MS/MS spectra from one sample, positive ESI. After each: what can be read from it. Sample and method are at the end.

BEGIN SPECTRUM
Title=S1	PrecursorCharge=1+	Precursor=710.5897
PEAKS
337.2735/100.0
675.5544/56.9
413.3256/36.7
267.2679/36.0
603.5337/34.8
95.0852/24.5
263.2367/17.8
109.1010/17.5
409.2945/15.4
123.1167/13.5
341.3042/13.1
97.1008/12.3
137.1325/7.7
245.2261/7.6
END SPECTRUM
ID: Likely formula C42H76O7 ([M+NH4]+, ion C42H80NO7+). Class: Glycerolipids. RT = 23.2 min.
Annotated peaks: 675.5544 C42H75O6+ loss of H2O + NH3; 603.5337 C39H71O4+ loss of C3H9NO3; 413.3256 C24H45O5+; 409.2945 C24H41O5+; 341.3042 C21H41O3+; 337.2735 C21H37O3+; 267.2679 C18H35O+; 263.2367 C18H31O+; 245.2261 C18H29+; 137.1325 C10H17+; 123.1167 C9H15+; 109.1010 C8H13+; 97.1008 C7H13+; 95.0852 C7H11+

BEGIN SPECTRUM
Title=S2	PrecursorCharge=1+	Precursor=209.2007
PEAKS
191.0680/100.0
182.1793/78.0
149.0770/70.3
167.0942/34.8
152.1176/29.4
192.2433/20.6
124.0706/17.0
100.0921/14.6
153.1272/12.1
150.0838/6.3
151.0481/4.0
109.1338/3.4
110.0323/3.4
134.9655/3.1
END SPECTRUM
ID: Not annotated. RT = 31.6 min

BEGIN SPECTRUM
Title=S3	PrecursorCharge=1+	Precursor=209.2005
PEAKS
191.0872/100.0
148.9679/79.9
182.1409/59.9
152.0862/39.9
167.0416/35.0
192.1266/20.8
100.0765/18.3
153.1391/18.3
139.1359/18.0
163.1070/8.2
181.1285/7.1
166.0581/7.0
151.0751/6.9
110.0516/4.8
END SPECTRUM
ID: Neutral losses: C4H8 to 153.1391. Small ions: 153.1391 C9H17N2+. RT = 25.3 min

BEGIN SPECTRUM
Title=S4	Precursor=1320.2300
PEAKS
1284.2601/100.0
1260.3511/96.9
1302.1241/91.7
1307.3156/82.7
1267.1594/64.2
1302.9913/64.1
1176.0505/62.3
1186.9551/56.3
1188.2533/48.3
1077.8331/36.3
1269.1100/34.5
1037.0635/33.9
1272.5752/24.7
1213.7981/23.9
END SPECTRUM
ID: Neutral losses: HCl to 1284.2601. RT = 29.0 min

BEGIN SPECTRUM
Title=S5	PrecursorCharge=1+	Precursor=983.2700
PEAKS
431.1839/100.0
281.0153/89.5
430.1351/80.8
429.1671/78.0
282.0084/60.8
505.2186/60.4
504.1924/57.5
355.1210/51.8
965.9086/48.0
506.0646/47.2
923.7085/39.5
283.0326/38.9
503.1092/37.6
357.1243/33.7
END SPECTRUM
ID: Likely siloxane background ion. A better scan would help confirm this. RT = 24.6 min

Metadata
Organism or sample type: Homo sapiens
Acquired on: LTQ Velos ETD
Study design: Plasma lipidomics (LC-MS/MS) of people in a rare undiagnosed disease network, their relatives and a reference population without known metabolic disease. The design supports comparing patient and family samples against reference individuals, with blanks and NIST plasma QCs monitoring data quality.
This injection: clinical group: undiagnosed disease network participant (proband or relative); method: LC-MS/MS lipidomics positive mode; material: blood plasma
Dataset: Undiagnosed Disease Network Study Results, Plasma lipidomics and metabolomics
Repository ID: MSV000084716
